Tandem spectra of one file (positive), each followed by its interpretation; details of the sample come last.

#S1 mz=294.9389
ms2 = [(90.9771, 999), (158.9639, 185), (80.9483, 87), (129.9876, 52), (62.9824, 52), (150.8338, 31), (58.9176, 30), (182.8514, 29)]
Likely inorganic or metal-containing ion. Estimated probability 0.80. Retention 756 s.

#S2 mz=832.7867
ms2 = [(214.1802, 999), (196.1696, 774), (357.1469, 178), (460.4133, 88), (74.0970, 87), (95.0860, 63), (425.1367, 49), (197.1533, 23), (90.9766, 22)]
Small ions: 95.0860 C7H11+, 74.0970 C4H12N+. Retention 756 s.

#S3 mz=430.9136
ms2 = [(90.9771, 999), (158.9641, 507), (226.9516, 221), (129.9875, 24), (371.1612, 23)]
Reads as salt cluster ion (C6H6O12Na7+). Estimated probability 0.84. Retention 757 s.

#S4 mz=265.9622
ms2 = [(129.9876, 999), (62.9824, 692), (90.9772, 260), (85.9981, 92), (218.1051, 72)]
Likely inorganic or metal-containing ion. Estimated probability 0.80. Retention 758 s.

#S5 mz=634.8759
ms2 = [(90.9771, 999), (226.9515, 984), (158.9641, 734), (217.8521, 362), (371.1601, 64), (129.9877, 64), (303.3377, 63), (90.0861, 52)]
Likely inorganic or metal-containing ion. Estimated probability 0.80. Retention 760 s.

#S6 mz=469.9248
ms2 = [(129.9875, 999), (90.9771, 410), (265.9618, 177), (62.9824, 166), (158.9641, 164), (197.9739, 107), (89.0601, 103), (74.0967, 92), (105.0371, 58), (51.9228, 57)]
Likely inorganic or metal-containing ion. Estimated probability 0.80. Retention 760 s.

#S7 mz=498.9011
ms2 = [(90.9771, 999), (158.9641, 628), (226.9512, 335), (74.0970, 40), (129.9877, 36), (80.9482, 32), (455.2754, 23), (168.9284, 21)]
Reads as salt cluster ion (C7H3O10F6Na6+). Estimated probability 0.96. Retention 760 s.

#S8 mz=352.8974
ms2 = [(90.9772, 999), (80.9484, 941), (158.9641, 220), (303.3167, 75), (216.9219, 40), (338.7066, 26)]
Likely inorganic or metal-containing ion. Estimated probability 0.80. Retention 760 s.

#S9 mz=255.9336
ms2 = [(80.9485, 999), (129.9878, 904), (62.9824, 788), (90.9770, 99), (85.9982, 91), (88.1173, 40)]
Likely inorganic or metal-containing ion. Estimated probability 0.80. Retention 762 s.

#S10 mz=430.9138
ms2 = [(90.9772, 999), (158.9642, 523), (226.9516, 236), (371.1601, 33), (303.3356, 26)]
Reads as salt cluster ion (C6H6O12Na7+). Estimated probability 0.84. Retention 763 s.

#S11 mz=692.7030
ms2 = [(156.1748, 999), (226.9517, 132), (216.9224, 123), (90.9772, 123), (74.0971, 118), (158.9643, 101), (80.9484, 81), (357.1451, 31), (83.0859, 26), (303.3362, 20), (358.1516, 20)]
Small ions: 156.1748 C10H22N+. Ranked ion formulas (unconfirmed): C44H90N3O2+ (35% of fragment height). Retention 763 s.

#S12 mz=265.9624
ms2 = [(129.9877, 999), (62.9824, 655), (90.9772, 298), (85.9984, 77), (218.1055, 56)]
Likely inorganic or metal-containing ion. Estimated probability 0.80. Retention 763 s.

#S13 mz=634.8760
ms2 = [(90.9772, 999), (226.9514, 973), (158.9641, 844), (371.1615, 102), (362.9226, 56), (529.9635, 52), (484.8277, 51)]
Likely inorganic or metal-containing ion. Estimated probability 0.80. Retention 765 s.

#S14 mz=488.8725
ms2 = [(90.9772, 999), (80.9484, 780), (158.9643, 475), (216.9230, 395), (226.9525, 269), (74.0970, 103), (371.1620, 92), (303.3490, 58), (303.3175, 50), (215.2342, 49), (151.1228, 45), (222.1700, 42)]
Likely inorganic or metal-containing ion. Estimated probability 0.80. Retention 767 s.

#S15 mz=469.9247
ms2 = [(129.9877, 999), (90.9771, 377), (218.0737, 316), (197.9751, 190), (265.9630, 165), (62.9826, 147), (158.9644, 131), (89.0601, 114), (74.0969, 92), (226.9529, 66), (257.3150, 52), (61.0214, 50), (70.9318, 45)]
Likely inorganic or metal-containing ion. Estimated probability 0.80. Retention 767 s.

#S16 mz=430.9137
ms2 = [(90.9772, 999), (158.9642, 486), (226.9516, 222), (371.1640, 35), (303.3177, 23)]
Reads as salt cluster ion (C6H6O12Na7+). Estimated probability 0.84. Retention 768 s.

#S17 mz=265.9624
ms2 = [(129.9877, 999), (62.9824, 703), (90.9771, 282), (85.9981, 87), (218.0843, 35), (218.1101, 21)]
Likely inorganic or metal-containing ion. Estimated probability 0.80. Retention 769 s.

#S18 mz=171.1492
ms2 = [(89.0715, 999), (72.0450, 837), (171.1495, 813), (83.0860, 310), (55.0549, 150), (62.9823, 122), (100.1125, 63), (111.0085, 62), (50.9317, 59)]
Likely formula C9H18N2O ([M+H]+, ion C9H19N2O+). Estimated probability 0.89. Retention 770 s.
Ranked candidates for C9H18N2O [M+H]+: 3-Cyclohexyl-1,1-dimethylurea, CN(C)C(=O)NC1CCCCC1: 0.19 | something else: 0.81
Peak formulas, by exact mass: 55.0549 C4H7+ | 72.0450 C3H6NO+ (loss of C6H13N) | 83.0860 C6H11+ (loss of C3H8N2O) | 89.0715 C3H9N2O+ (loss of C6H10) | 100.1125 C6H14N+ (loss of C3H5NO) | 171.1495 C9H19N2O+ (precursor)

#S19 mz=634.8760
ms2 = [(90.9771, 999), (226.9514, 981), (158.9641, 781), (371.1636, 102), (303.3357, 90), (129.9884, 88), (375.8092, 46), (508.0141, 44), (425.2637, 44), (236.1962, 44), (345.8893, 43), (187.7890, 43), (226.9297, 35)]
Likely inorganic or metal-containing ion. Estimated probability 0.80. Retention 771 s.

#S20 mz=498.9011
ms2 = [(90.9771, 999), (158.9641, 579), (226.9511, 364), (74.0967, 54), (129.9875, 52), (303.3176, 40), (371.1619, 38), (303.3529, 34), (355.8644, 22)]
Reads as salt cluster ion (C7H3O10F6Na6+). Estimated probability 0.96. Retention 772 s.

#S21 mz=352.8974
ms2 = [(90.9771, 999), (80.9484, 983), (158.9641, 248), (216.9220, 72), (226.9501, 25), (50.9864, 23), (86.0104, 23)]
Likely inorganic or metal-containing ion. Estimated probability 0.80. Retention 773 s.

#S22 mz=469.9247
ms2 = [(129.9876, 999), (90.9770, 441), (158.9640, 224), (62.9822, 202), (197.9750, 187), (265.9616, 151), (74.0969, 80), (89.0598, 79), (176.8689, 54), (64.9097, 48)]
Likely inorganic or metal-containing ion. Estimated probability 0.80. Retention 773 s.

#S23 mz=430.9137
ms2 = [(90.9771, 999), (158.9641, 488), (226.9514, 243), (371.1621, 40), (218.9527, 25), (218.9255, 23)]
Reads as salt cluster ion (C6H6O12Na7+). Estimated probability 0.84. Retention 774 s.

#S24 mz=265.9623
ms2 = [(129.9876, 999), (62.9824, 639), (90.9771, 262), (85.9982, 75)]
Likely inorganic or metal-containing ion. Estimated probability 0.80. Retention 774 s.

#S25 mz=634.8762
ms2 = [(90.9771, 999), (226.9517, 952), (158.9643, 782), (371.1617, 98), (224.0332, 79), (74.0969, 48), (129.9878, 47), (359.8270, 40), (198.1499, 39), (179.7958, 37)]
Likely inorganic or metal-containing ion. Estimated probability 0.80. Retention 776 s.

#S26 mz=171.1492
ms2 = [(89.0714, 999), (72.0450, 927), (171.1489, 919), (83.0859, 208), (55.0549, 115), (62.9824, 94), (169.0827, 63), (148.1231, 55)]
Likely formula C9H18N2O ([M+H]+, ion C9H19N2O+). Estimated probability 0.90. Retention 776 s.
Ranked candidates for C9H18N2O [M+H]+: 3-Cyclohexyl-1,1-dimethylurea, CN(C)C(=O)NC1CCCCC1: 0.19 | something else: 0.81
Peak formulas, by exact mass: 55.0549 C4H7+ | 72.0450 C3H6NO+ (loss of C6H13N) | 83.0859 C6H11+ (loss of C3H8N2O) | 89.0714 C3H9N2O+ (loss of C6H10) | 171.1489 C9H19N2O+ (precursor)

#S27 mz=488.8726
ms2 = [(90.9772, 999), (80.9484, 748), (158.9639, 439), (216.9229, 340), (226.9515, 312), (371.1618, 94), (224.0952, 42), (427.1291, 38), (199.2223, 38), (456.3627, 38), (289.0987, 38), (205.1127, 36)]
Likely inorganic or metal-containing ion. Estimated probability 0.80. Retention 777 s.

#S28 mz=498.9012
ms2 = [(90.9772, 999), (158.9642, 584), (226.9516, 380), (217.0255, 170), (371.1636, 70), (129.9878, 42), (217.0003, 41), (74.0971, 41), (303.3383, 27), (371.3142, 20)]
Reads as salt cluster ion (C7H3O10F6Na6+). Estimated probability 0.96. Retention 778 s.

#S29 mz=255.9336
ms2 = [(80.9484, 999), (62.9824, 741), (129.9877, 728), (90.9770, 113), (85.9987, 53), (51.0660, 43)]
Likely inorganic or metal-containing ion. Estimated probability 0.80. Retention 779 s.

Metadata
Source given for the study: environmental samples
Instrument: Q Exactive
Study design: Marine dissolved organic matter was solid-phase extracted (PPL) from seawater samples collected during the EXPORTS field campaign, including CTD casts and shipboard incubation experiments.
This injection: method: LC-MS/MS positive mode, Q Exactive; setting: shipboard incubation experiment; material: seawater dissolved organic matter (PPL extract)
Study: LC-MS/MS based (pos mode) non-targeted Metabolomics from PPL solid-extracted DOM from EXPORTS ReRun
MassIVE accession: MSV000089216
